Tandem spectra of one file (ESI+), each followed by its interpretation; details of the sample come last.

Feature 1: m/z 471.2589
55.055 25 C4H7+
67.055 31 C5H7+
79.054 26 C6H7+
81.070 27 C6H9+
83.049 23 C5H7O+
83.086 29 C6H11+
93.070 34 C7H9+
95.086 26 C7H11+
97.101 73 C7H13+
99.044 26 C5H7O2+
107.086 51 C8H11+
111.044 31 C6H7O2+
111.080 26 C7H11O+
119.085 22 C9H11+
121.101 33 C9H13+
125.096 100 C8H13O+
135.117 38 C10H15+
145.101 38 C11H13+
153.128 22 C10H17O+
163.112 62 C11H15O+
173.096 27 C12H13O+
181.122 42 C11H17O2+
189.112 46 C9H17O4+
191.107 29 C12H15O2+
209.117 23 C12H17O3+
227.128 66 C12H19O4+
265.143 25 C15H21O4+
471.253 30
Result: Best ion formula, uncertain: C24H39O9+. RT = 3.1 min

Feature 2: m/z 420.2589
55.055 7 C4H7+
59.050 11 C3H7O+
67.055 12 C5H7+
81.070 8 C6H9+
83.049 7 C5H7O+
83.086 9 C6H11+
93.070 9 C7H9+
95.086 96 C7H11+
97.065 8 C6H9O+
97.101 23 C7H13+
107.086 12 C8H11+
109.101 14 C8H13+
111.081 8 C7H11O+
123.080 12 C8H11O+
125.096 39 C8H13O+
141.091 8 C8H13O2+
159.102 10 C8H15O3+
167.070 8 C9H11O3+
171.102 9 C9H15O3+
173.117 8 C9H17O3+
189.112 35 C9H17O4+
213.112 8 C11H17O4+
215.128 27 C11H19O4+
227.128 100 C12H19O4+ (C8H19NO4 lost)
229.143 19 C12H21O4+ (C8H17NO4 lost)
245.138 49 C12H21O5+ (C8H17NO3 lost)
385.222 72 C20H33O7+ (H2O + NH3 lost)
386.226 7
Result: Best ion formula, uncertain: C20H38NO8+. RT = 3.1 min

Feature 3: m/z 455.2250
55.055 1
67.055 1
81.070 1
83.086 2 C6H11+
93.070 1
95.085 1
97.101 5 C7H13+
99.044 1
107.085 2 C8H11+
109.101 1
111.080 1
119.085 1
121.101 1
125.096 9 C8H13O+
133.101 1
135.080 1
143.106 1
153.091 1
165.091 1
171.101 2 C9H15O3+
189.112 7 C9H17O4+
211.094 29 C9H16NaO4+
212.097 1
245.138 6 C12H21O5+
267.120 21 C12H20NaO5+ (C9H16O4 lost)
268.123 1
455.225 100 C21H36NaO9+ precursor
Result: Best ion formula, uncertain: C21H36NaO9+. RT = 3.2 min

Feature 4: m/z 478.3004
55.055 11 C4H7+
59.050 100 C3H7O+
67.055 4 C5H7+
71.049 5 C4H7O+
81.070 6 C6H9+
83.049 16 C5H7O+
85.065 5 C5H9O+
95.086 5 C7H11+
97.101 6 C7H13+
99.044 6 C5H7O2+
101.060 12 C5H9O2+
107.085 9 C8H11+
109.065 5 C7H9O+
109.101 5 C8H13+
111.044 5 C6H7O2+
121.101 5 C9H13+
125.096 13 C8H13O+
163.112 7 C11H15O+
181.122 9 C11H17O2+
191.106 10 C12H15O2+
217.143 7 C11H21O4+
227.128 16 C12H19O4+
245.138 4 C12H21O5+
283.153 9
301.163 4 C15H25O6+ (C8H19NO3 lost)
425.254 11 C23H37O7+ (2 H2O + NH3 lost)
443.265 16 C23H39O8+ (H2O + NH3 lost)
447.347 5
Result: Likely formula C23H40O9 ([M+NH4]+, ion C23H44NO9+). RT = 3.2 min

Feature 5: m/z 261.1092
57.070 2 C4H9+
67.055 3 C5H7+ (C8H11NaO4 lost)
71.049 8 C4H7O+ (C9H11NaO3 lost)
81.070 5 C6H9+ (C7H9NaO4 lost)
93.070 4 C7H9+ (C6H9NaO4 lost)
95.086 5 C7H11+ (C6H7NaO4 lost)
97.065 2 C6H9O+ (C7H9NaO3 lost)
99.080 2 C6H11O+ (C7H7NaO3 lost)
105.070 4 C8H9+ (C5H9NaO4 lost)
107.086 9 C8H11+ (C5H7NaO4 lost)
109.065 4 C7H9O+ (C6H9NaO3 lost)
109.101 6 C8H13+ (C5H5NaO4 lost)
119.086 4 C9H11+ (C4H7NaO4 lost)
121.101 3 C9H13+ (C4H5NaO4 lost)
123.080 3 C8H11O+ (C5H7NaO3 lost)
125.096 2 C8H13O+ (C5H5NaO3 lost)
133.101 3 C10H13+ (C3H5NaO4 lost)
145.101 4 C11H13+ (C2H5NaO4 lost)
149.132 4 C11H17+ (C2HNaO4 lost)
157.101 2 C12H13+ (CH5NaO4 lost)
167.106 3 C10H15O2+ (C3H3NaO2 lost)
167.143 23
185.154 3
201.164 2
227.164 6
243.175 3
245.070 5
261.109 100 C13H18NaO4+ precursor
Result: Best ion formula, uncertain: C13H18NaO4+. This scan alone may not settle the call. RT = 3.2 min

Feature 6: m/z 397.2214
55.055 23 C4H7+
67.055 23 C5H7+
71.049 11 C4H7O+
79.054 15 C6H7+
81.070 17 C6H9+
83.086 19 C6H11+
93.070 15 C7H9+
95.086 13 C7H11+
97.101 71 C7H13+
99.044 15 C5H7O2+
107.085 36 C8H11+
109.101 17 C8H13+
111.080 10 C7H11O+
123.080 10 C8H11O+
125.096 100 C8H13O+
127.112 13 C8H15O+
135.080 18 C9H11O+
143.107 10 C8H15O2+
153.091 24 C9H13O2+
155.107 10 C9H15O2+
171.102 21 C9H15O3+
175.039 20 C10H7O3+
189.112 79 C9H17O4+
209.117 15 C12H17O3+ (C9H16O4 lost)
227.128 54 C12H19O4+ (C9H14O3 lost)
245.116 26
245.138 21 C12H21O5+ (C9H12O2 lost)
397.220 69 C21H33O7+ precursor
Result: Likely formula C21H32O7 ([M+H]+, ion C21H33O7+). This ion alone may not settle the call. RT = 3.2 min

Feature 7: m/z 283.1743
71.049 4
73.029 10 C3H5O2+
81.070 4 C6H9+
87.044 6 C4H7O2+ (C8H20O5 lost)
89.060 100 C4H9O2+ (C8H18O5 lost)
93.070 5 C7H9+ (C5H18O7 lost)
95.085 7 C7H11+ (C5H16O7 lost)
97.065 3
99.044 18 C5H7O2+ (C7H20O5 lost)
99.080 4 C6H11O+ (C6H16O6 lost)
107.086 4 C8H11+ (C4H16O7 lost)
109.065 4
109.101 4
119.086 4
121.101 4
123.081 4
125.096 4
133.086 43 C6H13O3+ (C6H14O4 lost)
147.080 4
161.096 4
177.113 7 C8H17O4+ (C4H10O3 lost)
189.091 4
207.102 24
208.105 6
239.149 11 C10H23O6+ (C2H4O lost)
247.132 9
265.143 11
283.176 4 C12H27O7+ precursor
Result: Tentatively Hexaethylene glycol, OCCOCCOCCOCCOCCOCCO or a related isomer (C12H26O7, [M+H]+). RT = 3.2 min.
Possible structures for C12H26O7 [M+H]+ (probability): 0.17 Hexaethylene glycol, OCCOCCOCCOCCOCCOCCO; 0.83 not listed

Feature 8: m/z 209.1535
71.049 43 C4H7O+ (C9H14O lost)
81.070 13 C6H9+ (C7H12O2 lost)
85.065 14 C5H9O+ (C8H12O lost)
87.044 14 C4H7O2+ (C9H14 lost)
93.070 27 C7H9+ (C6H12O2 lost)
95.086 16 C7H11+ (C6H10O2 lost)
99.044 61 C5H7O2+ (C8H14 lost)
105.070 13 C8H9+ (C5H12O2 lost)
106.041 15 C7H6O+•
107.086 21 C8H11+ (C5H10O2 lost)
109.065 15 C7H9O+ (C6H12O lost)
109.101 14 C8H13+ (C5H8O2 lost)
111.080 13 C7H11O+ (C6H10O lost)
119.086 12 C9H11+ (C4H10O2 lost)
121.065 22 C8H9O+ (C5H12O lost)
121.101 15 C9H13+ (C4H8O2 lost)
123.080 100 C8H11O+ (C5H10O lost)
131.086 15 C10H11+ (C3H10O2 lost)
133.101 44 C10H13+ (C3H8O2 lost)
135.080 15 C9H11O+ (C4H10O lost)
149.060 34
149.133 17 C11H17+ (C2H4O2 lost)
151.112 56 C10H15O+ (C3H6O lost)
153.091 26 C9H13O2+ (C4H8 lost)
173.133 19 C13H17+ (2 H2O lost)
177.055 12
191.143 14 C13H19O+ (H2O lost)
209.154 20 C13H21O2+ precursor
Result: Likely formula C13H20O2 ([M+H]+, ion C13H21O2+). RT = 3.2 min.
Possible structures for C13H20O2 [M+H]+ (probability): 0.11 CC(=O)C=CC12OC1(C)CCCC2(C)C; 0.09 3,5,5-trimethyl-4-(3-oxobutyl)cyclohex-2-en-1-one, CC(=O)CCC1C(C)=CC(=O)CC1(C)C; 0.80 not listed

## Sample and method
Source given for the study: environmental samples
Mass spectrometer: Q Exactive
Preparation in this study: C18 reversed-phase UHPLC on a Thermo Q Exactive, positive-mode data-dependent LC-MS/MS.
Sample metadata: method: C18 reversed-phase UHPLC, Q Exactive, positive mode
Data set: EMP 500 Metabolomics
Repository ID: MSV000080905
